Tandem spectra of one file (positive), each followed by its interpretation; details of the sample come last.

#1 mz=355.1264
[60.081,0.24] C3H10N+
[71.086,0.59] C5H11+
[84.081,0.17] C5H10N+
[85.028,0.52] C4H5O2+
[99.080,0.55] C6H11O+
[107.086,0.21] C8H11+
[110.060,0.72] C6H8NO+
[126.055,0.61] C6H8NO2+
[133.101,0.30] C10H13+
[138.055,1.00] C7H8NO2+
[156.066,0.20] C7H10NO3+
[167.143,0.17]
[170.027,0.71]
[171.117,0.22] C13H15+
[185.052,0.26]
[217.122,0.38] C14H17O2+
[235.133,0.26] C14H19O3+
[337.115,0.95] C17H18N2NaO4+ loss of H2O
C17H20N2NaO5+; most likely C17H20N2O5 as [M+Na]+. No structure assigned. This ion alone may not settle the call. (p = 0.76). RT = 3.5 min

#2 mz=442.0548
[73.029,0.04] C3H5O2+
[85.028,0.20] C4H5O2+
[113.023,0.14] C5H5O3+
[121.028,1.00] C7H5O2+
[122.032,0.07]
[146.002,0.08] C3H4N3O2S+
[159.029,0.05] C6H7O5+
[266.023,0.18] C10H8N3O4S+
Likely Tizoxanide glucuronide, O=C(Nc1ncc([N+](=O)[O-])s1)c1ccccc1OC1OC(C(=O)O)C(O)C(O)C1O or a close isomer (C16H15N3O10S, [M+H]+). Class: Benzene and substituted derivatives. (p = 0.71). RT = 3.5 min.
Structure candidates for C16H15N3O10S [M+H]+, most likely first: Tizoxanide glucuronide, O=C(Nc1ncc([N+](=O)[O-])s1)c1ccccc1OC1OC(C(=O)O)C(O)C(O)C1O: 71%; O=COC1OC(Oc2ccccc2C(=O)Nc2ncc([N+](=O)[O-])s2)C(O)C(O)C1O: 4%; other: 25%

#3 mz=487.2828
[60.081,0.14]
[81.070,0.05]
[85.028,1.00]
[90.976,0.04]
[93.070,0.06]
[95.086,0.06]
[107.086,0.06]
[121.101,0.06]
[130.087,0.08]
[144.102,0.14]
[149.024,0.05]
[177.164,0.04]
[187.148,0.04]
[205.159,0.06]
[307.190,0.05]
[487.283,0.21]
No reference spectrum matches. Ranked ion formulas (unconfirmed): C24H43N2O6S+ (score 0.13, explains 89%). By mass alone: 144.102 C7H14NO2+, 130.087 C6H12NO2+, 121.101 C9H13+, 107.086 C8H11+, 95.086 C7H11+, 93.070 C7H9+, 85.028 C4H5O2+, 81.070 C6H9+, 60.081 C3H10N+. Commonly read as 85.028 (the acylcarnitine marker), though other structures fit. RT = 3.6 min

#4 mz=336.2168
[60.081,0.13] C3H10N+
[85.028,1.00] C4H5O2+
[91.054,0.05] C7H7+
[105.070,0.07] C8H9+
[133.101,0.25] C10H13+
[147.117,0.14] C11H15+
[175.112,0.09] C12H15O+
[277.143,0.12] C16H21O4+ loss of C3H9N
[336.217,0.83] precursor
A weak lead: CAR 12:4, C19H29NO4, [M+H]+. (p = 0.64). RT = 3.6 min

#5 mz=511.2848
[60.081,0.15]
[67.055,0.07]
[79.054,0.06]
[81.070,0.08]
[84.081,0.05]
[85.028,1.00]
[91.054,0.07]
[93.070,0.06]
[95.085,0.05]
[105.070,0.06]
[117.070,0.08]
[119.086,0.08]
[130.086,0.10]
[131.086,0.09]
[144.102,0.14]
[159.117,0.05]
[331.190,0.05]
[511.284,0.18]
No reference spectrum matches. Ranked ion formulas (unconfirmed): C22H43N2O11+ (score 0.09, explains 100%). By mass alone: 144.102 C7H14NO2+, 131.086 C10H11+, 130.086 C6H12NO2+, 119.086 C9H11+, 117.070 C9H9+, 105.070 C8H9+, 93.070 C7H9+, 91.054 C7H7+, 85.028 C4H5O2+, 81.070 C6H9+, 79.054 C6H7+, 67.055 C5H7+, 60.081 C3H10N+. Commonly read as 85.028 (the acylcarnitine marker), though other structures fit. RT = 3.5 min

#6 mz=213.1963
[61.040,0.11]
[69.070,0.08] C5H9+
[73.040,1.00] C2H5N2O+
[83.086,0.14] C6H11+
[88.076,0.10] C4H10NO+
[97.101,0.17] C7H13+
[109.101,0.13] C8H13+
[111.081,0.07] C7H11O+
[121.101,0.18] C9H13+ loss of C3H12N2O
[126.128,0.08] C8H16N+ loss of C4H9NO
[135.117,0.07] C10H15+ loss of C2H10N2O
[137.096,0.35]
[149.133,0.15] C11H17+ loss of CH8N2O
[168.138,0.21] C10H18NO+ loss of C2H7N
[172.133,0.09]
[177.127,0.10]
[195.138,0.17]
[213.196,0.92] precursor
C12H25N2O+; most likely C12H24N2O as [M+H]+. No structure assigned. (p = 0.84). RT = 3.6 min

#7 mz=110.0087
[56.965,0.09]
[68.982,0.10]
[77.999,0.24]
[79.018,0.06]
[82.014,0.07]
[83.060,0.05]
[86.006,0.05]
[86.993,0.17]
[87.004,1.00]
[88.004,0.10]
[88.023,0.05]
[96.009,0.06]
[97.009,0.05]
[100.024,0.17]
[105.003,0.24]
Reads as magnesium adduct ion (MgC3H4NO2+). (p = 0.94). RT = 3.6 min

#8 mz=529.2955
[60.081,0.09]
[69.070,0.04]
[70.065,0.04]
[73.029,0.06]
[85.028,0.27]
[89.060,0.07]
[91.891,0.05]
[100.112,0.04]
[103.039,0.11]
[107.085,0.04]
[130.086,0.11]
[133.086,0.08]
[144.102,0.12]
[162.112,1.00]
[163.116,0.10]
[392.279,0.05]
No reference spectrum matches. No formula scored well. By mass alone: 162.112 C7H16NO3+, 144.102 C7H14NO2+, 133.086 C6H13O3+, 130.086 C6H12NO2+, 103.039 C4H7O3+, 89.060 C4H9O2+, 85.028 C4H5O2+, 73.029 C3H5O2+, 60.081 C3H10N+. Commonly read as 85.028 (the acylcarnitine marker), though other structures fit. RT = 3.6 min

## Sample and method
Organism or sample type: Homo sapiens
Instrument: Q Exactive
Study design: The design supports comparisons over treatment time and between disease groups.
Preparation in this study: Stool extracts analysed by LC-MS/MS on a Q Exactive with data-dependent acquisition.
Clinical group: Crohn's disease
Time: week 0
Material: feces
Project: Untargeted Metabolomics Samples UCSD
Repository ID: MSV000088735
